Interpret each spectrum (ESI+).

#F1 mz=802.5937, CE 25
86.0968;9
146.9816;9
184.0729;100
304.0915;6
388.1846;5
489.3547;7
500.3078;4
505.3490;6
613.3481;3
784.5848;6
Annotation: Likely the lipid PC 36:2;O (C44H84NO9P, [M+H]+). Estimated probability 0.89. The spectrum may be mixed. RT = 7.2 min.
Peaks: 784.5848 C44H83NO8P+ (H2O lost); 184.0729 C5H15NO4P+; 86.0968 C5H12N+

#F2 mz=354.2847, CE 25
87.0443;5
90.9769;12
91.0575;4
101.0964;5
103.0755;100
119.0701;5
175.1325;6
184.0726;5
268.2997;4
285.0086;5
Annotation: Ion formula probably C17H40NO6+. Estimated probability 0.67. RT = 7.1 min.
Structure candidates for C17H36O6 [M+NH4]+, most likely first: CCCCOCCOCCOCOCCOCCOCCCC, p=0.33; other, p=0.67
Peaks: 175.1325 C9H19O3+ (C8H21NO3 lost); 119.0701 C5H11O3+; 103.0755 C5H11O2+; 101.0964 C6H13O+; 87.0443 C4H7O2+

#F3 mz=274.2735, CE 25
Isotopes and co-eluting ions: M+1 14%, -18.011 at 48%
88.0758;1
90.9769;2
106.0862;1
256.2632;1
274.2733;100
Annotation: Composition C16H36NO2+; not identified further. Estimated probability 1.00. RT = 6.9 min.
Peaks: 274.2733 C16H36NO2+ precursor; 256.2632 C16H34NO+ (H2O lost); 106.0862 C4H12NO2+ (C12H24 lost); 88.0758 C4H10NO+ (C12H26O lost)

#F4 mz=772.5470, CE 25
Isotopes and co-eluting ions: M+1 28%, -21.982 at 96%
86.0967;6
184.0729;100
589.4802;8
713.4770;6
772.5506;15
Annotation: Likely the lipid PC 34:3;O (C42H78NO9P, [M+H]+). Estimated probability 0.85. RT = 7.2 min.
Peaks: 772.5506 C42H79NO9P+ precursor; 713.4770 C39H70O9P+ (C3H9N lost); 184.0729 C5H15NO4P+; 86.0967 C5H12N+

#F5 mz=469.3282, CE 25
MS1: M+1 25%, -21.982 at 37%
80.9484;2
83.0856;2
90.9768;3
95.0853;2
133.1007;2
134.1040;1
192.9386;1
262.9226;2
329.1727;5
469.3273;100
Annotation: Ion formula probably C28H46NaO4+. This scan alone may not settle the call. RT = 7.4 min

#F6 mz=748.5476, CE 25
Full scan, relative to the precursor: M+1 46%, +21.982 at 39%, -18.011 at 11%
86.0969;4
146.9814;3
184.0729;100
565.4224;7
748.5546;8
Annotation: Likely formula C40H78NO9P ([M+H]+, ion C40H79NO9P+). Likely class: Glycerophospholipids. Estimated probability 0.79. RT = 7.0 min.
Peaks: 748.5546 C40H79NO9P+ precursor; 565.4224 C30H62O7P+ (C10H17NO2 lost); 184.0729 C5H15NO4P+; 86.0969 C5H12N+

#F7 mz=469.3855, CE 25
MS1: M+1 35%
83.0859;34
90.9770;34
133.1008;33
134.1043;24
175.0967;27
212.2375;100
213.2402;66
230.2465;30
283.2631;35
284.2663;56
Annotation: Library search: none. No confident formula. Fragments with one fitting formula: 133.1008 C10H13+, 83.0859 C6H11+. RT = 7.1 min

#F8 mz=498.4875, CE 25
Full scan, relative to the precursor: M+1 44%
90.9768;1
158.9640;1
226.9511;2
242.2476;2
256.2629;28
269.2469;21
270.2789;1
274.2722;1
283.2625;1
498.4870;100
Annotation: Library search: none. Ranked ion formulas (unconfirmed): C31H64NO3+ (score 0.90, explains 67%). Assuming C31H64NO3+: main product ions: 283.2625 C18H35O2+, 269.2469 C17H33O2+, 256.2629 C16H34NO+, 242.2476 C15H32NO+. RT = 7.3 min

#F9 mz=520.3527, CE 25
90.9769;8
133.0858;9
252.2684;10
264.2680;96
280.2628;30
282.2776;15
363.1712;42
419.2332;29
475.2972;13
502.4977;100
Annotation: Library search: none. No confident formula. Fragments with one fitting formula: 133.0858 C6H13O3+. The spectrum may be mixed. RT = 7.4 min

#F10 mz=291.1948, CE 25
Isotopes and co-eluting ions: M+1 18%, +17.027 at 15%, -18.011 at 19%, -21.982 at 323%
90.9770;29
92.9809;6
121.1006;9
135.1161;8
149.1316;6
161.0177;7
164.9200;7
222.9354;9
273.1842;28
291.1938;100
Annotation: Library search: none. No confident formula. Neutral losses: H2O to 273.1842. RT = 7.0 min

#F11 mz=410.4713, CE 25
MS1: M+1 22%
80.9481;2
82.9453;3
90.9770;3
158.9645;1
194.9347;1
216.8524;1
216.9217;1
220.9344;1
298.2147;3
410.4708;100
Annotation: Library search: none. No confident formula. RT = 6.9 min

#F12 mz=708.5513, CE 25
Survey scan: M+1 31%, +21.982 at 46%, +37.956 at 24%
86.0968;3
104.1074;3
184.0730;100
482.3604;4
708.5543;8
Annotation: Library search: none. Ranked ion formulas (unconfirmed): C38H79NO8P+ (score 0.51, explains 72%). If right, neutral C38H78NO8P, [M+H]+. RT = 7.4 min

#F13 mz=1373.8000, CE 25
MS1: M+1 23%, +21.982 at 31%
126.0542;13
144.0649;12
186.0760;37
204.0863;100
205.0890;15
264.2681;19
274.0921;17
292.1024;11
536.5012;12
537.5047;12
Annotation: Tentatively CCCCCCCCCCCCCC=CC(O)C(COC1OC(CO)C(OC2OC(CO)C(OC3OC(CO)C(O)C(O)C3NC(C)=O)C(OC3(C(=O)O)CC(O)C(NC(=O)CO)C(C(O)C(O)CO)O3)C2O)C(O)C1O)NC(=O)CCCCCCCCCCCCCCC or a related isomer (C65H117N3O27, [M+H]+). Likely class: Sphingolipids. The selected precursor is its M+1 isotope peak. Estimated probability 0.52. RT = 7.4 min

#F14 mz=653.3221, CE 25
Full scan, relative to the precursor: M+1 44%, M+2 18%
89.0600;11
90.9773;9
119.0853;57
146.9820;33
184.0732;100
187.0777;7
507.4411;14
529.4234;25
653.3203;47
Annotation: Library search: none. No confident formula. Fragments with one fitting formula: 119.0853 C9H11+, 89.0600 C4H9O2+. RT = 7.4 min

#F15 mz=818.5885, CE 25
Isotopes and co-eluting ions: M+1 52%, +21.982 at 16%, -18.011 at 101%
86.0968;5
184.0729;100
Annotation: Tentatively the lipid PC 36:2;O2 (C44H84NO10P, [M+H]+). Estimated probability 0.65. RT = 7.2 min.
Peaks: 184.0729 C5H15NO4P+; 86.0968 C5H12N+

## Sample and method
Species: Homo sapiens
Acquired on: ABI Sciex 6600 TripleTOF
Material: Cultured cells
Strain: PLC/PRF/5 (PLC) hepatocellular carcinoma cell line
Genotype: circLARP2 knockout
Sample: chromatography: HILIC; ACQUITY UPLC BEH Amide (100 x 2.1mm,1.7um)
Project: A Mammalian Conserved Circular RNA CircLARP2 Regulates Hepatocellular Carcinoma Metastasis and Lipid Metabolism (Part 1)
